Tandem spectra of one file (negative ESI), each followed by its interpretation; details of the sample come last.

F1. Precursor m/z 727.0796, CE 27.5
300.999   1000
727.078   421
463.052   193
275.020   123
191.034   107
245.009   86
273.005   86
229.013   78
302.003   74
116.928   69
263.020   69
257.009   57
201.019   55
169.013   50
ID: Ion formula probably C32H23O20-. Confidence 0.63.
Annotated peaks: m/z 727.078 C32H23O20- (precursor); m/z 463.052 C20H15O13-; m/z 275.020 C13H7O7-; m/z 263.020 C12H7O7-; m/z 191.034 C10H7O4-
Candidates for C32H24O20 [M-H]-, with the chance of each: O=C1OC(CO)C(O)C2OC(=O)c3c(c(O)c(O)c(O)c3C3C(O)C(=O)C45Oc6c(ccc(O)c6O)C4C2OC(=O)C35O)-c2c1cc(O)c(O)c2O 0.14; something else 0.86

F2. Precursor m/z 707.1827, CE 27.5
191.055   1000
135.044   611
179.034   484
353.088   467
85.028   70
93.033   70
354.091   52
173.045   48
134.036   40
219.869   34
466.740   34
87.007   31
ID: Ion formula probably C32H35O18-. The call may need more than this one scan. Confidence 0.76.
Annotated peaks: m/z 353.088 C16H17O9-; m/z 191.055 C7H11O6-; m/z 179.034 C9H7O4-; m/z 173.045 C7H9O5-

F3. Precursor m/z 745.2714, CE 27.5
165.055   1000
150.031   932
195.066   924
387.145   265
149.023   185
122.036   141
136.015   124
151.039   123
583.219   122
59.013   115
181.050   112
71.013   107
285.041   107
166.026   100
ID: Losses from the precursor: C6H10O5 to 583.219. Fragments with one fitting formula: 166.026 C6H4N3O3-, 150.031 C6H4N3O2-, 122.036 C5H4N3O-.

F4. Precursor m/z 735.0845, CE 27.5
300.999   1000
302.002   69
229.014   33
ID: Likely formula C34H24O19 ([M-H]-, ion C34H23O19-). Confidence 0.71.

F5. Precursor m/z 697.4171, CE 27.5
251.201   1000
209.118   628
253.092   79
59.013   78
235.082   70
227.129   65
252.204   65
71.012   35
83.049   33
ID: Ion formula probably C37H61O12-. Confidence 0.51.
Annotated peaks: m/z 253.092 C9H17O8-; m/z 251.201 C16H27O2-; m/z 235.082 C9H15O7-; m/z 227.129 C12H19O4-; m/z 209.118 C12H17O3-

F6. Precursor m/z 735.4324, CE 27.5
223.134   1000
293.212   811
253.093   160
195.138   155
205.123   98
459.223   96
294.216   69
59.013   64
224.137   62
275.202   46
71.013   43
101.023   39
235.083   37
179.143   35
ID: Ion formula probably C40H63O12-. Confidence 0.51.
Annotated peaks: m/z 459.223 C22H35O10-; m/z 293.212 C18H29O3-; m/z 275.202 C18H27O2-; m/z 253.093 C9H17O8-; m/z 223.134 C13H19O3-; m/z 205.123 C13H17O2-; m/z 195.138 C12H19O2-

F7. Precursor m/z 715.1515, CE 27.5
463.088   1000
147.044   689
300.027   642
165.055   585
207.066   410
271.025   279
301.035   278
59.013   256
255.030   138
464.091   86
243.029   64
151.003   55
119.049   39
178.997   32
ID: Likely formula C33H32O18 ([M-H]-, ion C33H31O18-). Confidence 0.80.
Annotated peaks: m/z 463.088 C21H19O12-; m/z 300.027 C15H8O7-•; m/z 207.066 C11H11O4-; m/z 165.055 C9H9O3-

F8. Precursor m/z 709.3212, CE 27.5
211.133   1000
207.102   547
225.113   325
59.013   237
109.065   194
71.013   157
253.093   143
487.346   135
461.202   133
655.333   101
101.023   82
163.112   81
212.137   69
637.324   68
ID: Tentatively the lipid MGDG 24:4;O4 (C33H54O14, [M+Cl]-). Confidence 0.51.
Annotated peaks: m/z 655.333 C33H51O13-; m/z 637.324 C33H49O12-; m/z 461.202 C21H33O11-; m/z 253.093 C9H17O8-; m/z 225.113 C12H17O4-; m/z 211.133 C12H19O3-; m/z 207.102 C12H15O3-; m/z 163.112 C11H15O-

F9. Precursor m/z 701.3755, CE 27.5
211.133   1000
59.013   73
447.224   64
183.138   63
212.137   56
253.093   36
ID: Unknown.

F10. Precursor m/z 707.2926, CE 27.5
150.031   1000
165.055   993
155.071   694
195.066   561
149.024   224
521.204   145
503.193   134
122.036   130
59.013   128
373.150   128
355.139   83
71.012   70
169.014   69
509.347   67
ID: Fragments with one fitting formula: 150.031 C6H4N3O2-, 122.036 C5H4N3O-.

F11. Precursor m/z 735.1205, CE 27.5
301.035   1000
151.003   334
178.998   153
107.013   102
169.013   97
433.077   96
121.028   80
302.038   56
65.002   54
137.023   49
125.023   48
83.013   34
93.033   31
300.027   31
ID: Likely formula C35H28O18 ([M-H]-, ion C35H27O18-). Likely class: Flavonoids. Confidence 0.80.
Annotated peaks: m/z 433.077 C20H17O11-; m/z 301.035 C15H9O7-; m/z 169.013 C7H5O5-

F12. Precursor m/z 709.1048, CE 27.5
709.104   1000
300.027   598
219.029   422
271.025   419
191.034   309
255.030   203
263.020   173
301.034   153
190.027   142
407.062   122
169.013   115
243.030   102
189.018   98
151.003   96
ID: Ion formula probably C33H25O18-. Confidence 0.83.
Annotated peaks: m/z 709.104 C33H25O18- (precursor); m/z 407.062 C18H15O11-; m/z 300.027 C15H8O7-•; m/z 263.020 C12H7O7-; m/z 243.030 C13H7O5-; m/z 219.029 C11H7O5-; m/z 191.034 C10H7O4-; m/z 190.027 C10H6O4-•

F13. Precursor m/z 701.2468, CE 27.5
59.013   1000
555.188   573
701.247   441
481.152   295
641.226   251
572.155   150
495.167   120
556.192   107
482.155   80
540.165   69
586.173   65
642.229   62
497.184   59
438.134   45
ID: Losses from the precursor: C2H4O2 to 641.226, C6H10O4 to 555.188.

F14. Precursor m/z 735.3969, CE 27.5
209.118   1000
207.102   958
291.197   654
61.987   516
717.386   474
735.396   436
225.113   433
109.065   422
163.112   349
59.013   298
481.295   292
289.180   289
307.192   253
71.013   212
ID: Losses from the precursor: H2O to 717.386. Formula candidates: C40H55N4O9- (score 0.23, explains 94%).

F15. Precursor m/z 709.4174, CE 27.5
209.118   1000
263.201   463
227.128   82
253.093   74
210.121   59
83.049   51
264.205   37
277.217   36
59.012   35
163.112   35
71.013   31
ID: Formula candidates: C39H57N4O8- (score 0.08, explains 95%).

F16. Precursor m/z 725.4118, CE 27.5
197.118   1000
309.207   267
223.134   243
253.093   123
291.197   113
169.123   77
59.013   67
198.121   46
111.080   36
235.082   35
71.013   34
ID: Ion formula probably C38H61O13-. Confidence 0.51.
Annotated peaks: m/z 309.207 C18H29O4-; m/z 291.197 C18H27O3-; m/z 253.093 C9H17O8-; m/z 223.134 C13H19O3-; m/z 197.118 C11H17O3-

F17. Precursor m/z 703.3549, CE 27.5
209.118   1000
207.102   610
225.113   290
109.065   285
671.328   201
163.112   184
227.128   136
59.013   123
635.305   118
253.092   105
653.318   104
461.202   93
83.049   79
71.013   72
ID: Ion formula probably C34H55O15-. Confidence 0.63.
Annotated peaks: m/z 671.328 C33H51O14-; m/z 653.318 C33H49O13-; m/z 253.092 C9H17O8-; m/z 227.128 C12H19O4-; m/z 225.113 C12H17O4-; m/z 209.118 C12H17O3-; m/z 207.102 C12H15O3-

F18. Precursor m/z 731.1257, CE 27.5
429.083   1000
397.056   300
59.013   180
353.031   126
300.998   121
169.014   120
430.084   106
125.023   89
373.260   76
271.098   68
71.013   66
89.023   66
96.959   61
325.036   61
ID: Likely formula C36H28O17 ([M-H]-, ion C36H27O17-). Confidence 0.72.
Annotated peaks: m/z 429.083 C21H17O10-; m/z 397.056 C20H13O9-; m/z 325.036 C17H9O7-; m/z 271.098 C16H15O4-; m/z 169.014 C7H5O5-

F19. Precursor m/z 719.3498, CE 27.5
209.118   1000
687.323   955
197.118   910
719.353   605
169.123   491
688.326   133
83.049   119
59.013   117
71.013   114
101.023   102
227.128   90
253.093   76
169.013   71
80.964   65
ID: Ion formula probably C34H55O16-. Confidence 0.59.
Annotated peaks: m/z 719.353 C34H55O16- (precursor); m/z 687.323 C33H51O15-; m/z 253.093 C9H17O8-; m/z 227.128 C12H19O4-; m/z 209.118 C12H17O3-; m/z 197.118 C11H17O3-; m/z 169.123 C10H17O2-

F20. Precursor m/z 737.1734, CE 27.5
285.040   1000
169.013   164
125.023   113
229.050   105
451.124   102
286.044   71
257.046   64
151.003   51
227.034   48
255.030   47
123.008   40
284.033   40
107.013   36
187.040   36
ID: Likely formula C36H34O17 ([M-H]-, ion C36H33O17-). Confidence 0.78.
Annotated peaks: m/z 451.124 C21H23O11-; m/z 285.040 C15H9O6-; m/z 257.046 C14H9O5-; m/z 229.050 C13H9O4-; m/z 227.034 C13H7O4-

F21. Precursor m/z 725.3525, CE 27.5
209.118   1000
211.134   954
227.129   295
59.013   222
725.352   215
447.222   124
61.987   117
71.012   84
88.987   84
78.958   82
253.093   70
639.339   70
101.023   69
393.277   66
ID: Ion formula probably C34H58ClO14-. Confidence 0.51.
Annotated peaks: m/z 725.352 C34H58ClO14- (precursor); m/z 639.339 C33H51O12-; m/z 393.277 C21H42ClO4-; m/z 253.093 C9H17O8-; m/z 227.129 C12H19O4-; m/z 211.134 C12H19O3-; m/z 209.118 C12H17O3-

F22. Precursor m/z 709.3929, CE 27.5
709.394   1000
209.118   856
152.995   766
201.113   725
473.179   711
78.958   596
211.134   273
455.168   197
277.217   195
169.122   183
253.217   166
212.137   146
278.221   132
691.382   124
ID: Ion formula probably C34H62O13P-.
Annotated peaks: m/z 709.394 C34H62O13P- (precursor); m/z 691.382 C34H60O12P-; m/z 473.179 C18H34O12P-; m/z 455.168 C18H32O11P-; m/z 277.217 C18H29O2-; m/z 253.217 C16H29O2-; m/z 211.134 C12H19O3-; m/z 209.118 C12H17O3-; m/z 201.113 C10H17O4-

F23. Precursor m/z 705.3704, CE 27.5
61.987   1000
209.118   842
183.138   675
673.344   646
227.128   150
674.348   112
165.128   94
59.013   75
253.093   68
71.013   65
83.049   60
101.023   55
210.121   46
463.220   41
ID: Ion formula probably C34H57O15-. Confidence 0.81.
Annotated peaks: m/z 673.344 C33H53O14-; m/z 463.220 C21H35O11-; m/z 253.093 C9H17O8-; m/z 227.128 C12H19O4-; m/z 209.118 C12H17O3-; m/z 183.138 C11H19O2-; m/z 165.128 C11H17O-

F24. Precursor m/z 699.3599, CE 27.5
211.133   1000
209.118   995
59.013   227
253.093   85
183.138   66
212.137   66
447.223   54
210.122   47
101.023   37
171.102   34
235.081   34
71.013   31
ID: Ion formula probably C35H55O14-. Confidence 0.51.
Annotated peaks: m/z 447.223 C21H35O10-; m/z 253.093 C9H17O8-; m/z 211.133 C12H19O3-; m/z 209.118 C12H17O3-; m/z 183.138 C11H19O2-

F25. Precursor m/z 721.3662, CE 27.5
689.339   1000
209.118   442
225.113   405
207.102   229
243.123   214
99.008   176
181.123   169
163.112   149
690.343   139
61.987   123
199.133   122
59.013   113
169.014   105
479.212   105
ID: Ion formula probably C34H57O16-. Confidence 0.81.
Annotated peaks: m/z 689.339 C33H53O15-; m/z 479.212 C21H35O12-; m/z 243.123 C12H19O5-; m/z 225.113 C12H17O4-; m/z 209.118 C12H17O3-; m/z 207.102 C12H15O3-; m/z 181.123 C11H17O2-; m/z 169.014 C7H5O5-; m/z 163.112 C11H15O-

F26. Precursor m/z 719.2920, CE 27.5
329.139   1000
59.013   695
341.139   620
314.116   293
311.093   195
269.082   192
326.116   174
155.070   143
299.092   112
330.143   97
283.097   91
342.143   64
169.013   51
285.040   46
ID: Ion formula probably C36H47O15-. Confidence 0.83.
Annotated peaks: m/z 341.139 C20H21O5-; m/z 329.139 C19H21O5-; m/z 326.116 C19H18O5-•; m/z 314.116 C18H18O5-•; m/z 311.093 C18H15O5-; m/z 285.040 C15H9O6-; m/z 283.097 C17H15O4-; m/z 269.082 C16H13O4-

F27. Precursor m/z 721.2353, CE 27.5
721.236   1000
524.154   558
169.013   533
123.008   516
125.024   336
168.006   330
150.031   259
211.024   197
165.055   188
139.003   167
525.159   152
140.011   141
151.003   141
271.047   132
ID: Fragments with one fitting formula: 150.031 C6H4N3O2-. Formula candidates: C35H37N4O13- (score 0.12, explains 100%).

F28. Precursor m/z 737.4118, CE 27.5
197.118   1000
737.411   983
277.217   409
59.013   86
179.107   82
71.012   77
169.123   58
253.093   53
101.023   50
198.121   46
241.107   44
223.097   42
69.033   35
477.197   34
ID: Likely formula C39H62O13 ([M-H]-, ion C39H61O13-). Confidence 0.77.
Annotated peaks: m/z 737.411 C39H61O13- (precursor); m/z 277.217 C18H29O2-; m/z 253.093 C9H17O8-; m/z 223.097 C12H15O4-; m/z 197.118 C11H17O3-; m/z 179.107 C11H15O2-; m/z 169.123 C10H17O2-

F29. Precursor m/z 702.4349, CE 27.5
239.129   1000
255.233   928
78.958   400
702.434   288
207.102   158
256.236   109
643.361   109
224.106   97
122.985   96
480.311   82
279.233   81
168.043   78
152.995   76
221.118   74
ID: Likely the lipid PC 28:3;O2 (C36H66NO10P, [M-H]-). Confidence 0.76.
Annotated peaks: m/z 702.434 C36H65NO10P- (precursor); m/z 643.361 C33H56O10P-; m/z 480.311 C23H47NO7P-; m/z 279.233 C18H31O2-; m/z 255.233 C16H31O2-; m/z 239.129 C13H19O4-; m/z 224.106 C8H19NO4P-; m/z 221.118 C13H17O3-; m/z 207.102 C12H15O3-; m/z 168.043 C4H11NO4P-; m/z 152.995 C3H6O5P-; m/z 122.985 C2H4O4P-

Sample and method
Source given for the study: Triadica sebifera
Instrument: Q Exactive
Dataset: Reference metabolome of Triadica sebifera, several tissues, redundant spectra removed
